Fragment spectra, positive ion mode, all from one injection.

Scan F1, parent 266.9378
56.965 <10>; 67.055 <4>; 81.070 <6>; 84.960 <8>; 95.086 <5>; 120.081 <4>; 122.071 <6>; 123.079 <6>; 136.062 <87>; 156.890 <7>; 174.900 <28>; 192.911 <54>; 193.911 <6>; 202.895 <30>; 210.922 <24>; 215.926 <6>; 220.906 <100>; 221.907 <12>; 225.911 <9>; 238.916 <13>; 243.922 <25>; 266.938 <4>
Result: Reads as inorganic or metal-containing ion. A better scan would help confirm this. Retention 6.0 min.

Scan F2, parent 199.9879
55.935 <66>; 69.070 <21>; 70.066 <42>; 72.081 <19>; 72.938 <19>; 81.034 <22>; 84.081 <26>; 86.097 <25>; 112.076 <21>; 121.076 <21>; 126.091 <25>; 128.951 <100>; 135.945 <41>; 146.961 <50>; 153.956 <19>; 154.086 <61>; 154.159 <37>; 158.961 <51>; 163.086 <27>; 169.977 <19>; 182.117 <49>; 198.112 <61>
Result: Reads as inorganic or metal-containing ion. A better scan would help confirm this. Retention 6.0 min.

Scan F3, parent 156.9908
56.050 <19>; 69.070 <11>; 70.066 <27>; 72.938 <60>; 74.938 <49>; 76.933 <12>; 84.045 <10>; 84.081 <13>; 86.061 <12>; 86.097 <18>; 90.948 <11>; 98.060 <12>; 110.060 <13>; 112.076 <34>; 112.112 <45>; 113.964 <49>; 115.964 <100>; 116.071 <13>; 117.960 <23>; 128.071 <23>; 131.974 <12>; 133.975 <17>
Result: Reads as inorganic or metal-containing ion. A better scan would help confirm this. Retention 6.0 min.

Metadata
Species: Mus musculus
Mass spectrometer: Q Exactive Plus
Study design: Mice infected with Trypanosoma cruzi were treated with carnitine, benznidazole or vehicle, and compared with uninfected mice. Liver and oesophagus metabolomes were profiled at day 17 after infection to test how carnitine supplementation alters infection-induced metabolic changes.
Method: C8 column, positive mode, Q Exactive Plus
Material: liver
Time: 17 days after infection
Health: acute Chagas disease
Strain: C3H/HeJ
Treatment: infected, vehicle (water)
Dataset: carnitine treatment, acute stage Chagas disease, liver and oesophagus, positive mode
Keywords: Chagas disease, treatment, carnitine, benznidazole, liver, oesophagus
